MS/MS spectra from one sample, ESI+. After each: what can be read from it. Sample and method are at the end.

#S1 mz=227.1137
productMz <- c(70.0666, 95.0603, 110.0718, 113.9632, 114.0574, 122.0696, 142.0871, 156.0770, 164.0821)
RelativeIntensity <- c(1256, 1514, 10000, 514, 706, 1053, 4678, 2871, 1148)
Likely Carnosine, NCCC(=O)NC(Cc1cnc[nH]1)C(=O)O (C9H14N4O3, [M+H]+). Retention 0.3 min.
Chance of each structure for C9H14N4O3 [M+H]+: Carnosine, NCCC(=O)NC(Cc1cnc[nH]1)C(=O)O: 0.80; something else: 0.20
Fragment ions: 164.0821: C8H10N3O+ (loss of CH5NO2); 156.0770: C6H10N3O2+ (piece *NC(Cc1cnc[nH]1)C(=O)O); 142.0871: C7H12NO2+ (loss of C2H3N3O); 110.0718: C5H8N3+ histidine immonium; 95.0603: C5H7N2+ (loss of C4H8N2O3)

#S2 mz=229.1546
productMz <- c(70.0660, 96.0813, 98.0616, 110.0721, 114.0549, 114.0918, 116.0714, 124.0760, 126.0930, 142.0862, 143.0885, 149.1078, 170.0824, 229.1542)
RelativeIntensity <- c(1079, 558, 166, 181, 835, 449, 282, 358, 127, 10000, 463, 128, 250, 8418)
Tentatively Tmap, CC(C(=O)N1CCCC1C(=O)[O-])[N+](C)(C)C (C11H21N2O3, [M]+). Retention 0.4 min.
Chance of each structure: Tmap, CC(C(=O)N1CCCC1C(=O)[O-])[N+](C)(C)C as [M]+: 0.69; C[N+](C)(C)CCC(=O)N1CCCC1C(=O)O as [M]+ (in silico): 0.03; something else: 0.28
Fragment ions: 229.1542: precursor; 142.0862: C7H12NO2+ (loss of C4H9NO); 114.0918: C6H12NO+ (loss of C5H9NO2); 114.0549: C5H8NO2+ (loss of C6H13NO); 96.0813: C6H10N+ (loss of C5H11NO3); 70.0660: C4H8N+ (loss of C7H13NO3)

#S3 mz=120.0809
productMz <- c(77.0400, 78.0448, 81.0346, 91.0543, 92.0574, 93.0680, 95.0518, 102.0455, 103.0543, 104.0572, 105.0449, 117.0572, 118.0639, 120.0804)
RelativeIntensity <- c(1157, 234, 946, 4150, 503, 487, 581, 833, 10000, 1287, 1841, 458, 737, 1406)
Composition C8H10N+; not identified further. A better scan would help confirm this. Retention 0.5 min.
Fragment ions: 120.0804: precursor; 103.0543: C8H7+ (loss of NH3); 91.0543: C7H7+ (loss of CH3N)

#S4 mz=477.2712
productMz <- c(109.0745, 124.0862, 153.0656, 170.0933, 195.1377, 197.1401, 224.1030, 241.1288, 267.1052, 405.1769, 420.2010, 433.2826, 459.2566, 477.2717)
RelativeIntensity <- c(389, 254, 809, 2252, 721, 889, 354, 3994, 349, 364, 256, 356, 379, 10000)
C24H37N4O6+; most likely C24H36N4O6 as [M+H]+. No structure assigned. Retention 4.3 min.
Fragment ions: 477.2717: precursor; 433.2826: C23H37N4O4+ (loss of CO2); 405.1769: C19H25N4O6+ (loss of C5H12); 241.1288: C10H17N4O3+; 224.1030: C10H14N3O3+; 197.1401: C9H17N4O+; 195.1377: C12H19O2+; 170.0933: C7H12N3O2+; 153.0656: C7H9N2O2+

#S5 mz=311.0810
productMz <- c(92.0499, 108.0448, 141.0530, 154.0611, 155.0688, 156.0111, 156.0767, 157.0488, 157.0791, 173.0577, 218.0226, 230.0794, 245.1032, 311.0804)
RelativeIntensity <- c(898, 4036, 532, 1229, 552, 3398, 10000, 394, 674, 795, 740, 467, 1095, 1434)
Likely Sulfadimethoxine, COc1cc(NS(=O)(=O)c2ccc(N)cc2)nc(OC)n1 (C12H14N4O4S, [M+H]+). Likely class: Benzene and substituted derivatives. Retention 4.3 min.
Chance of each structure for C12H14N4O4S [M+H]+: Sulfadimethoxine, COc1cc(NS(=O)(=O)c2ccc(N)cc2)nc(OC)n1: 0.79; sulphamoprine, COc1cc(OC)nc(NS(=O)(=O)c2ccc(N)cc2)n1: 0.09; Sulfadoxine, COc1ncnc(NS(=O)(=O)c2ccc(N)cc2)c1OC: 0.05; something else: 0.07
Fragment ions: 311.0804: precursor; 245.1032: C12H13N4O2+ (loss of H2O2S); 218.0226: C6H8N3O4S+ (piece *S(=O)(=O)Nc1cc(OC)nc(OC)n1); 156.0767: C6H10N3O2+ (piece *Nc1cc(OC)nc(OC)n1); 156.0111: C6H6NO2S+ (piece *S(=O)(=O)c1ccc(N)cc1); 154.0611: C6H8N3O2+ (piece *Nc1cc(OC)nc(OC)n1); 108.0448: C6H6NO+; 92.0499: C6H6N+ (piece *c1ccc(N)cc1)

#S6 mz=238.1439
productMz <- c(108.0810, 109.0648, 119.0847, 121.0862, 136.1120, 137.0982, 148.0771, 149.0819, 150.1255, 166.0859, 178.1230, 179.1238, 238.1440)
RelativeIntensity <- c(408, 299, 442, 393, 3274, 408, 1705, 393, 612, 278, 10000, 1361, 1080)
C13H20NO3+; most likely C13H19NO3 as [M+H]+. No structure assigned. Retention 5.4 min.
Fragment ions: 238.1440: precursor; 178.1230: C11H16NO+ (loss of C2H4O2); 136.1120: C9H14N+ (loss of C4H6O3); 108.0810: C7H10N+ (loss of C6H10O3)

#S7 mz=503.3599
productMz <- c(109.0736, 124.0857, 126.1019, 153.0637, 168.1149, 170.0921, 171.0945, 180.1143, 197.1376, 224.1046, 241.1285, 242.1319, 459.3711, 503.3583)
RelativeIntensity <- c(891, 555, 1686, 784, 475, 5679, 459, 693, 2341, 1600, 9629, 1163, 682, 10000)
C28H47N4O4+; most likely C28H46N4O4 as [M+H]+. No structure assigned. Retention 6.5 min.

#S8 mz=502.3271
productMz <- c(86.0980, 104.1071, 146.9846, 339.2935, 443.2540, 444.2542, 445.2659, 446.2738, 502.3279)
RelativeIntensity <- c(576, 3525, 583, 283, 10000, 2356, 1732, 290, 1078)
C24H50NNaO6P+; most likely C24H50NO6P as [M+Na]+. No structure assigned. Likely class: Glycerophospholipids. Retention 7.2 min.
Fragment ions: 502.3279: precursor; 443.2540: C21H41NaO6P+ (loss of C3H9N); 146.9846: C4H4O4P+; 104.1071: C5H14NO+

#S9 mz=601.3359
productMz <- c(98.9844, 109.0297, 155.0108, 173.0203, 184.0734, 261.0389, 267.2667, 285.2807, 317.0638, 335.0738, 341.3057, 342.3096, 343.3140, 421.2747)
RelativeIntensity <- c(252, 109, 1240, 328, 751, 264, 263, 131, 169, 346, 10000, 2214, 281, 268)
Probably LPI 18:0, C27H53O12P, as [M+H]+. Retention 7.3 min.
Fragment ions: 341.3057: C21H41O3+; 155.0108: C3H8O5P+

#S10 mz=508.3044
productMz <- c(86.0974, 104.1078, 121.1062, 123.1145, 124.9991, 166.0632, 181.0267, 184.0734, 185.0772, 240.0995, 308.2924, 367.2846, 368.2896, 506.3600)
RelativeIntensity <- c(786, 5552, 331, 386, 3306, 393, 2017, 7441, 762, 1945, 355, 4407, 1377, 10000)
Composition C24H47NO8P+; not identified further. Likely class: Glycerophospholipids. Retention 7.4 min.
Fragment ions: 367.2846: C22H39O4+ (loss of C2H8NO4P); 240.0995: C8H19NO5P+; 184.0734: C5H15NO4P+; 181.0267: C5H10O5P+; 124.9991: C2H6O4P+; 104.1078: C5H14NO+; 86.0974: C5H12N+

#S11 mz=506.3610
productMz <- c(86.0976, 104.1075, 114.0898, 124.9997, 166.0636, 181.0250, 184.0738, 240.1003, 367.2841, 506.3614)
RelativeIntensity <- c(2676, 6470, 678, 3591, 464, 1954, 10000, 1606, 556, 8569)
A weak lead: LPC O-18:2, C26H52NO6P, [M+H]+. Retention 7.4 min.
Fragment ions: 506.3614: precursor; 240.1003: C8H19NO5P+; 184.0738: C5H15NO4P+; 166.0636: C5H13NO3P+; 124.9997: C2H6O4P+; 104.1075: C5H14NO+; 86.0976: C5H12N+

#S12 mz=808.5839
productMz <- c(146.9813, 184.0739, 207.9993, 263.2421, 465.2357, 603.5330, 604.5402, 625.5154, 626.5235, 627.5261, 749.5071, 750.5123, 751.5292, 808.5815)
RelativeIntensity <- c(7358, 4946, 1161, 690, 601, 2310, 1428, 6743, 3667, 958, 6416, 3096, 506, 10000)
Composition C44H84NNaO8P+; not identified further. Likely class: Glycerophospholipids. Retention 8.4 min.
Fragment ions: 808.5815: precursor; 749.5071: C41H75NaO8P+ (loss of C3H9N); 626.5235: C35H74NNaO4P+ (loss of C9H10O4); 207.9993: C3H8NNaO6P+; 146.9813: C2H5NaO4P+

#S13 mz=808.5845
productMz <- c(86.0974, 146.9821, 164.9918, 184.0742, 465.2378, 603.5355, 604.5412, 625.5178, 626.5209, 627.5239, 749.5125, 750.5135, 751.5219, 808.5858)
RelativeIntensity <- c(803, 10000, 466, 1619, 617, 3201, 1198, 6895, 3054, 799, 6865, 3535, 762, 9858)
C44H84NNaO8P+; most likely C44H84NO8P as [M+Na]+. No structure assigned. Likely class: Glycerophospholipids. Retention 8.6 min.
Fragment ions: 808.5858: precursor; 749.5125: C41H75NaO8P+ (loss of C3H9N); 465.2378: C23H39NaO6P+; 164.9918: C2H7NaO5P+; 146.9821: C2H5NaO4P+; 86.0974: C5H12N+

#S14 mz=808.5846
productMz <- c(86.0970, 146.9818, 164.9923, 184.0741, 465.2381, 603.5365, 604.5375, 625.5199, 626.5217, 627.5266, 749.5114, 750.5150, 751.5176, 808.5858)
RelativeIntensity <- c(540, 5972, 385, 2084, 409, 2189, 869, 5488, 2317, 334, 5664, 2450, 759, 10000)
C44H84NNaO8P+; most likely C44H84NO8P as [M+Na]+. No structure assigned. Likely class: Glycerophospholipids. Retention 9.0 min.
Fragment ions: 808.5858: precursor; 749.5114: C41H75NaO8P+ (loss of C3H9N); 465.2381: C23H39NaO6P+; 164.9923: C2H7NaO5P+; 146.9818: C2H5NaO4P+; 86.0970: C5H12N+

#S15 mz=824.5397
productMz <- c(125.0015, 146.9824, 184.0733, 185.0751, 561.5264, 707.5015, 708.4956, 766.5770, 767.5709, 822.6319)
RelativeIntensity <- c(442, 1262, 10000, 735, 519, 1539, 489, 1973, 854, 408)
Ion formula probably C43H80NNaO10P+. Another ion of the same compound would help confirm this. Retention 9.1 min.
Fragment ions: 146.9824: C2H5NaO4P+

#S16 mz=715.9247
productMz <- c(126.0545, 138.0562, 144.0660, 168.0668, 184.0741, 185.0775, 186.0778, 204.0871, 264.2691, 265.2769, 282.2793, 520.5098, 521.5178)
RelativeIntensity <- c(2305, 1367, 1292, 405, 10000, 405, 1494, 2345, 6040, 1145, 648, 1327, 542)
Fragments with one fitting formula: 144.0660 C6H10NO3+, 138.0562 C7H8NO2+. Retention 9.3 min.

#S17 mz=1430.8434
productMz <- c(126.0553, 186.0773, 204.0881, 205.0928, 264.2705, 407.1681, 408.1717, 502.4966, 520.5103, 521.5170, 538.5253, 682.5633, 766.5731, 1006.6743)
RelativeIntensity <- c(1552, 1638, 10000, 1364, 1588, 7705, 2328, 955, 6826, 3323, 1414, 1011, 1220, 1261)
Tentatively i-Forssman d18:1/16:0, CCCCCCCCCCCCCC=CC(O)C(COC1OC(CO)C(OC2OC(CO)C(O)C(OC3OC(CO)C(O)C(OC4OC(CO)C(O)C(OC5OC(CO)C(O)C(O)C5NC(C)=O)C4NC(C)=O)C3O)C2O)C(O)C1O)NC(=O)CCCCCCCCCCCCCCC or a related isomer (C68H123N3O28, [M+H]+). Likely class: Sphingolipids. Retention 9.3 min.
Chance of each structure for C68H123N3O28 [M+H]+: Forssman d18:1/16:0, CCCCCCCCCCCCCC=CC(O)C(COC1OC(CO)C(OC2OC(CO)C(OC3OC(CO)C(O)C(OC4OC(CO)C(O)C(OC5OC(CO)C(O)C(O)C5NC(C)=O)C4NC(C)=O)C3O)C(O)C2O)C(O)C1O)NC(=O)CCCCCCCCCCCCCCC: 0.19; i-Forssman d18:1/16:0, CCCCCCCCCCCCCC=CC(O)C(COC1OC(CO)C(OC2OC(CO)C(O)C(OC3OC(CO)C(O)C(OC4OC(CO)C(O)C(OC5OC(CO)C(O)C(O)C5NC(C)=O)C4NC(C)=O)C3O)C2O)C(O)C1O)NC(=O)CCCCCCCCCCCCCCC: 0.17; CCCCCCCCCCCCCC=CC(O)C(COC1OC(CO)C(OC2OC(CO)C(OC3OC(CO)C(O)C(OC4OC(COC5OC(CO)C(O)C(O)C5NC(C)=O)C(O)C(O)C4NC(C)=O)C3O)C(O)C2O)C(O)C1O)NC(=O)CCCCCCCCCCCCCCC: 0.04; something else: 0.60
Fragment ions: 1006.6743: C52H96NO17+; 407.1681: C16H27N2O10+; 264.2705: C18H34N+; 204.0881: C8H14NO5+; 186.0773: C8H12NO4+; 126.0553: C6H8NO2+

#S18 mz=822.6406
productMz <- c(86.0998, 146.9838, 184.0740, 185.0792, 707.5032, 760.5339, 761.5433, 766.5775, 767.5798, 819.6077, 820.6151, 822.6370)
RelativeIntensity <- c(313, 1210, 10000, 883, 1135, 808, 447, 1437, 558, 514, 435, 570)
C48H89NO7P+; most likely C48H88NO7P as [M+H]+. No structure assigned. Retention 9.6 min.
Fragment ions: 822.6370: precursor; 766.5775: C44H81NO7P+ (loss of C4H8); 707.5032: C41H72O7P+ (loss of C7H17N); 184.0740: C5H15NO4P+; 146.9838: C4H4O4P+

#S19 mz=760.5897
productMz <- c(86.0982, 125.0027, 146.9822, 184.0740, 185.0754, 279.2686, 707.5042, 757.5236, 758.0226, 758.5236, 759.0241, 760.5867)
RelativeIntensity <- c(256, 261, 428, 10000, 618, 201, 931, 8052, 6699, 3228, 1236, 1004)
Lipid PC 34:1 (C42H82NO8P, [M+H]+); chains and positions are not fixed. Much of the strong signal is not assigned to this ion. Retention 9.9 min.

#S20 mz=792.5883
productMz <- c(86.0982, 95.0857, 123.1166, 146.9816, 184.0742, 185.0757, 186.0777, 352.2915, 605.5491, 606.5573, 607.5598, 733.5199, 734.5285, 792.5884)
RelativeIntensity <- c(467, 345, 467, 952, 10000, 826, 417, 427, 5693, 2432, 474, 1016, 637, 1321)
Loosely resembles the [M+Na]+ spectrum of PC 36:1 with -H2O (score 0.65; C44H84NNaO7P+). Retention 9.9 min.

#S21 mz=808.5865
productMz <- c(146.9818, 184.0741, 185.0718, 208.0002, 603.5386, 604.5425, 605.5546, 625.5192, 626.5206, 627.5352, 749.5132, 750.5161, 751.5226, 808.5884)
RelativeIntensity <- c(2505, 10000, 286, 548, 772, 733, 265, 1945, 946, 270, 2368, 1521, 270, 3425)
Ion formula probably C44H84NNaO8P+. Another ion of the same compound would help confirm this. Retention 10.1 min.
Fragment ions: 808.5884: precursor; 750.5161: C41H76NaO8P+•; 749.5132: C41H75NaO8P+ (loss of C3H9N); 146.9818: C2H5NaO4P+

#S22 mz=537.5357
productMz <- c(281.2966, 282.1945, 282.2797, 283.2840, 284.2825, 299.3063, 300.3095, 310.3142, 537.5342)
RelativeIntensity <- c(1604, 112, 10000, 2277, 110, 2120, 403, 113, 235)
Tentatively N-[2-(hexadecanoylamino)ethyl]hexadecanamide, CCCCCCCCCCCCCCCC(=O)NCCNC(=O)CCCCCCCCCCCCCCC or a related isomer (C34H68N2O2, [M+H]+). Likely class: Fatty Acyls. Retention 11.9 min.
Chance of each structure for C34H68N2O2 [M+H]+: N-[2-(hexadecanoylamino)ethyl]hexadecanamide, CCCCCCCCCCCCCCCC(=O)NCCNC(=O)CCCCCCCCCCCCCCC: 0.68; something else: 0.32
Fragment ions: 537.5342: precursor; 299.3063: C18H39N2O+; 282.2797: C18H36NO+; 281.2966: C18H37N2+

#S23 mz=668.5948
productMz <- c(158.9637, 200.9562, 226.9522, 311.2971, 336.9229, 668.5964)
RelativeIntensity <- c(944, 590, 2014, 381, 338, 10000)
Composition C42H79NNaO3+; not identified further. Another ion of the same compound would help confirm this. Retention 13.1 min.

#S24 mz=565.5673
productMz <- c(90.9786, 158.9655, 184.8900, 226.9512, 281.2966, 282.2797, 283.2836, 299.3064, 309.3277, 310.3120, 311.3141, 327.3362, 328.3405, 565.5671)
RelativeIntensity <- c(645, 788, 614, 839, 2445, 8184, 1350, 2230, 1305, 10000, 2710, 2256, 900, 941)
Tentatively N-[2-(hexadecanoylamino)ethyl]octadecanamide, CCCCCCCCCCCCCCCCCC(=O)NCCNC(=O)CCCCCCCCCCCCCCC or a related isomer (C36H72N2O2, [M+H]+). Likely class: Fatty Acyls. Retention 13.1 min.
Chance of each structure for C36H72N2O2 [M+H]+: N-[2-(hexadecanoylamino)ethyl]octadecanamide, CCCCCCCCCCCCCCCCCC(=O)NCCNC(=O)CCCCCCCCCCCCCCC: 0.55; something else: 0.45
Fragment ions: 565.5671: precursor; 327.3362: C20H43N2O+; 310.3120: C20H40NO+; 309.3277: C20H41N2+; 299.3064: C18H39N2O+; 282.2797: C18H36NO+; 281.2966: C18H37N2+

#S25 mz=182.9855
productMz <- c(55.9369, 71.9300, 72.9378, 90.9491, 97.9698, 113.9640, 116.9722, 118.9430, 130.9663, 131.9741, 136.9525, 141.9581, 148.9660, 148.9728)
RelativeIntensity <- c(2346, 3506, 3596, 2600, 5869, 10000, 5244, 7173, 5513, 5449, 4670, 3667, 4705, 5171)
Likely inorganic or metal-containing ion. Retention 13.3 min.

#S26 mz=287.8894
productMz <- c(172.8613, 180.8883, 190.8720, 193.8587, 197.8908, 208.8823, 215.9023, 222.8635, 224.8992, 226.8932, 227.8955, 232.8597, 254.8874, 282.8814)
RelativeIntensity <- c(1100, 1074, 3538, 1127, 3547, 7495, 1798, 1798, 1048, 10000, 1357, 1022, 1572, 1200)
Likely inorganic or metal-containing ion. Retention 13.3 min.

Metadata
Source given for the study: food metagenome
Mass spectrometer: maXis
Extract: ethanol
Method: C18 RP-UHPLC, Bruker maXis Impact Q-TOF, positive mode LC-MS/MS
Material: food and beverage
Data set: Global Foodomics dataset 3500
Keywords: food
Repository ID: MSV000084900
